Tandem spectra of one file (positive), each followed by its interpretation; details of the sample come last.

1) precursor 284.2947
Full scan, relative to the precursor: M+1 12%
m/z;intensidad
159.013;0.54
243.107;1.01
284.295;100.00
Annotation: Ion formula probably C18H38NO+. This scan alone may not settle the call. Retention 18.4 min. CE 21.

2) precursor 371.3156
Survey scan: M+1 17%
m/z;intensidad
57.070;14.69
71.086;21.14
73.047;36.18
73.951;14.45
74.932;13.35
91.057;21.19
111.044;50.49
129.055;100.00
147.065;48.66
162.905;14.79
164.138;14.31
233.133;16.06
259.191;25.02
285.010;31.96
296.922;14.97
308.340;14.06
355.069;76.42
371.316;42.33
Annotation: Composition C22H43O4+; not identified further. This scan alone may not settle the call. Retention 18.4 min. CE 21.

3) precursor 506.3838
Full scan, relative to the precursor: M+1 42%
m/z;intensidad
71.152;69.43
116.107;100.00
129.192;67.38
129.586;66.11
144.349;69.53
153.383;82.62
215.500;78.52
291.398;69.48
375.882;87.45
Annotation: Ion formula probably C30H52NO5+. This scan alone may not settle the call. Some main peaks are unassigned, so the spectrum may be mixed. Retention 18.4 min. CE 21.

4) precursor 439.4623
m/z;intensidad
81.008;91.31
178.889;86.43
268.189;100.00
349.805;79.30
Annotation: Ion formula probably C28H59N2O+. This scan alone may not settle the call. Some main peaks are unassigned, so the spectrum may be mixed. Retention 18.6 min. CE 21.

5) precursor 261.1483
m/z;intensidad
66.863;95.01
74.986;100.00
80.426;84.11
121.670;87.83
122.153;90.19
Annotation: Ion formula probably C16H21O3+. Another ion of the same compound would help confirm this. Some main peaks are unassigned, so the spectrum may be mixed. Retention 18.4 min. CE 21.

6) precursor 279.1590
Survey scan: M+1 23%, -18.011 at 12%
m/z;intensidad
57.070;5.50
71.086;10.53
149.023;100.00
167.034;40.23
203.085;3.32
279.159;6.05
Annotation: Main product ions: 167.034 C8H7O4+, 149.023 C8H5O3+. Tentatively MEHP, CCCCC(CC)COC(=O)c1ccccc1C(=O)O (C16H22O4, [M+H]+). Class: Benzene and substituted derivatives. Retention 18.7 min. CE 21.
Possible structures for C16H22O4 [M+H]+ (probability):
- MEHP, CCCCC(CC)COC(=O)c1ccccc1C(=O)O, p=0.67
- Octyl hydrogen phthalate, CCCCCCCCOC(=O)c1ccccc1C(=O)O, p=0.04
- not listed, p=0.29

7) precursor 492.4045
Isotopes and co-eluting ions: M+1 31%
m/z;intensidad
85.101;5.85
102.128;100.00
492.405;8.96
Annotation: Main product ions: 102.128 C6H16N+, 85.101 C6H13+. Tentatively CCCCCCNC(=O)CCC(C)C1CCC2C3C(O)CC4CC(O)CCC4(C)C3CC(O)C12C (C30H53NO4, [M+H]+). Retention 18.6 min. CE 21.
Possible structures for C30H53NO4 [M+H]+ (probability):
- CCCCCCNC(=O)CCC(C)C1CCC2C3C(O)CC4CC(O)CCC4(C)C3CC(O)C12C, p=0.51
- CCCCCCNC(=O)CCC(C)C1CCC2C3C(O)C(O)C4CC(O)CCC4(C)C3CCC12C (in silico), p=0.04
- not listed, p=0.45

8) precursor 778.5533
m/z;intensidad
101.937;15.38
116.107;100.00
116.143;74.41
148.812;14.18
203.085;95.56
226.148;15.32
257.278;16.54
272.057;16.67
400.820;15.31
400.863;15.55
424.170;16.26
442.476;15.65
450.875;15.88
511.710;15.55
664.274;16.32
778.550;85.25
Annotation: No confident match or formula. Retention 18.4 min. CE 21.

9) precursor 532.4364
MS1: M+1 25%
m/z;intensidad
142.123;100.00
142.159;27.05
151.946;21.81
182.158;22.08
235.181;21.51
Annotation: Ranked ion formulas (unconfirmed): C33H58NO4+ (52% of fragment height). Assuming C33H58NO4+: assigned ions: 142.159 C9H20N+, 142.123 C8H16NO+. Retention 18.5 min. CE 21.

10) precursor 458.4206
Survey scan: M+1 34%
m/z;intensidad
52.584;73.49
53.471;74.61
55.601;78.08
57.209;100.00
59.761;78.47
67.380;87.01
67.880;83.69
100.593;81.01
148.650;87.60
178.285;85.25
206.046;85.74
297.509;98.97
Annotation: Ion formula probably C27H56NO4+. This scan alone may not settle the call. Some main peaks are unassigned, so the spectrum may be mixed. Retention 18.5 min. CE 21.

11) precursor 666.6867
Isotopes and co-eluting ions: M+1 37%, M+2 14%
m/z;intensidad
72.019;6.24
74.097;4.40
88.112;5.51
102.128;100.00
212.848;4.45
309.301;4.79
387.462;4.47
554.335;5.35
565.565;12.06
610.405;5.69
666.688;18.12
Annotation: Ranked ion formulas (unconfirmed): C42H88N3O2+ (65% of fragment height). Assuming C42H88N3O2+: fragment formulas: 565.565 C36H73N2O2+, 102.128 C6H16N+, 88.112 C5H14N+, 74.097 C4H12N+. Retention 18.4 min. CE 21.

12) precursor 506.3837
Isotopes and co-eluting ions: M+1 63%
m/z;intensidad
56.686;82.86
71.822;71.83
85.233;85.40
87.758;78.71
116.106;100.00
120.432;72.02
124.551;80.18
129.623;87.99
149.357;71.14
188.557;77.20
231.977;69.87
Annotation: Ion formula probably C30H52NO5+. This scan alone may not settle the call. Some main peaks are unassigned, so the spectrum may be mixed. Retention 18.6 min. CE 21.

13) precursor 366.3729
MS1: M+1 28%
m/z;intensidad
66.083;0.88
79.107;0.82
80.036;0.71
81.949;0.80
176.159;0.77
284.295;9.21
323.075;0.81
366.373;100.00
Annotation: Ion formula probably C24H48NO+. Retention 18.3 min. CE 21.
Possible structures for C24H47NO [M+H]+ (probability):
- N-cyclohexyloctadecanamide, CCCCCCCCCCCCCCCCCC(=O)NC1CCCCC1, p=0.12
- not listed, p=0.88

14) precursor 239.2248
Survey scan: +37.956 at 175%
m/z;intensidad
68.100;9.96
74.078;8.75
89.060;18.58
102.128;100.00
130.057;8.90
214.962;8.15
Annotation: No annotation. Retention 18.6 min. CE 21.

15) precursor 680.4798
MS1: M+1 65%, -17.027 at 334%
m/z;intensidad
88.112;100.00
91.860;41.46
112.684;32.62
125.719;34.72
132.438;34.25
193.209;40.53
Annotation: Composition C42H67NO4P+; not identified further. Another ion of the same compound would help confirm this. Some main peaks are unassigned, so the spectrum may be mixed. Retention 18.3 min. CE 21.

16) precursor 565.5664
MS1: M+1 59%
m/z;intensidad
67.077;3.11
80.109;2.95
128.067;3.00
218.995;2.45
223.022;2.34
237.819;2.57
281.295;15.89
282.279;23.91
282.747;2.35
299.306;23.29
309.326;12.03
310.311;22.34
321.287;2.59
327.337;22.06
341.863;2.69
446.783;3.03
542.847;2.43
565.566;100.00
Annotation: Main product ions: 327.337 C20H43N2O+, 310.311 C20H40NO+, 299.306 C18H39N2O+, 282.279 C18H36NO+. [M+H]+ of C36H72N2O2; probably N-[2-(hexadecanoylamino)ethyl]octadecanamide, CCCCCCCCCCCCCCCCCC(=O)NCCNC(=O)CCCCCCCCCCCCCCC or a near isomer. Retention 18.5 min. CE 21.
Possible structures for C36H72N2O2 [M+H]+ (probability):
- N-[2-(hexadecanoylamino)ethyl]octadecanamide, CCCCCCCCCCCCCCCCCC(=O)NCCNC(=O)CCCCCCCCCCCCCCC, p=0.71
- not listed, p=0.29

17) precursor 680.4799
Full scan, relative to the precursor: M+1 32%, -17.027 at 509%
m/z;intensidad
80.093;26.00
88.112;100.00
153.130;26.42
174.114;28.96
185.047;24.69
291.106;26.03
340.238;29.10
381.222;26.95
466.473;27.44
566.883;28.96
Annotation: Composition C42H67NO4P+; not identified further. Another ion of the same compound would help confirm this. Retention 18.6 min. CE 21.

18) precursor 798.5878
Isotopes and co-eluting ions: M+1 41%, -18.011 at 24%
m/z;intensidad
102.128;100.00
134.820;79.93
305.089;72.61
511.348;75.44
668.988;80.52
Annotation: Ion formula probably C48H80NO8+. Another ion of the same compound would help confirm this. Retention 18.5 min. CE 21.

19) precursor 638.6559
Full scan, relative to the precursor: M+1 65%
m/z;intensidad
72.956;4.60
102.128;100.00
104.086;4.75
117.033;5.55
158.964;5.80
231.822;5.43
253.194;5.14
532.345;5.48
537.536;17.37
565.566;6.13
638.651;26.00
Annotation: Ranked ion formulas (unconfirmed): C40H84N3O2+ (65% of fragment height). Assuming C40H84N3O2+: fragment formulas: 537.536 C34H69N2O2+, 102.128 C6H16N+. Retention 18.6 min. CE 21.

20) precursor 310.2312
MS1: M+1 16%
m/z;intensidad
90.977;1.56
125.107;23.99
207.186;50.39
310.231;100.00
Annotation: Fragment formulas: 207.186 C13H23N2+, 125.107 C7H13N2+. Ion formula probably C17H32N3S+. Retention 18.5 min. CE 21.
Possible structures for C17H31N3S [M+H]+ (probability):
- N,N'-dicyclohexylthiomorpholine-4-carboximidamide, C1CCC(N=C(NC2CCCCC2)N2CCSCC2)CC1, p=0.46
- not listed, p=0.54

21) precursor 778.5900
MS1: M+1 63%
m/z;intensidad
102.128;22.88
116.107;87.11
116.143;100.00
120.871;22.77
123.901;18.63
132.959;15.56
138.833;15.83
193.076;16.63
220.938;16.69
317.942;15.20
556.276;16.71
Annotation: No confident match or formula. Retention 18.5 min. CE 21.

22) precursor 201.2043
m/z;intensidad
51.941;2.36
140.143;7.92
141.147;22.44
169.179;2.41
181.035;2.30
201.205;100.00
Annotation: Mass differences fit CH4O to 169.179. Composition C12H26NO+; not identified further. The selected precursor is its M+1 isotope peak. Retention 18.4 min. CE 21.

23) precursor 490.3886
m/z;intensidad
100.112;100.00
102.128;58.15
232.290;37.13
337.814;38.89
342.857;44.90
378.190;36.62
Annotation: Ion formula probably C30H52NO4+. Retention 18.6 min. CE 21.

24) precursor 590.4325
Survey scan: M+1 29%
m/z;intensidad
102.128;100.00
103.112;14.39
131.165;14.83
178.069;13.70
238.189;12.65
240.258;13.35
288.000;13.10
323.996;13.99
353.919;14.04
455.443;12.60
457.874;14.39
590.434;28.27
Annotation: No annotation. Retention 18.7 min. CE 21.

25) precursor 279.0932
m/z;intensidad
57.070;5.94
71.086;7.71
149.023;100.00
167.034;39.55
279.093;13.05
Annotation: No confident match or formula. The spectrum may be mixed. Retention 18.5 min. CE 21.

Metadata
Source: Homo sapiens; human cytomegalovirus
Instrument: Thermo Orbitrap Exploris 240
Strain: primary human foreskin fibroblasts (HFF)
Material: cultured primary fibroblast cells
Treatment: HCMV infection with phosphonoacetic acid
Method: positive mode, reversed phase C18
Time: 72 hours post infection
Dose: 100 ug/mL
Dataset: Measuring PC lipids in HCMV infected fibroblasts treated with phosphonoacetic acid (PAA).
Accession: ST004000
